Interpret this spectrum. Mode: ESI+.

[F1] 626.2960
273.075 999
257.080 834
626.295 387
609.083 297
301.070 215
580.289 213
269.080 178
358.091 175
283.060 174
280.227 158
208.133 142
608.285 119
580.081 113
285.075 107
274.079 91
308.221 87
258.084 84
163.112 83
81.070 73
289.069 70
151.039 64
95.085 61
Precursor loses H2O to 608.285. Candidate ion formulas, none certain: C34H44NO10+ (82% of fragment height). Assuming C34H44NO10+: fragment formulas: 608.285 C34H42NO9+, 580.289 C33H42NO8+, 358.091 C18H16NO7+, 308.221 C18H30NO3+, 301.070 C16H13O6+, 289.069 C15H13O6+, 285.075 C16H13O5+, 283.060 C16H11O5+, 280.227 C17H30NO2+, 273.075 C15H13O5+, 269.080 C16H13O4+, 257.080 C15H13O4+, 208.133 C12H18NO2+, 163.112 C11H15O+, 151.039 C8H7O3+, 95.085 C7H11+, 81.070 C6H9+. Observed at 349 s.

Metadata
Organism or sample type: Alternaria
Acquired on: Q Exactive
This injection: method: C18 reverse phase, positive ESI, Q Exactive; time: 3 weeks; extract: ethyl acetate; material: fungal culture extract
Study: Chemical and Genetic Fungal Diversity
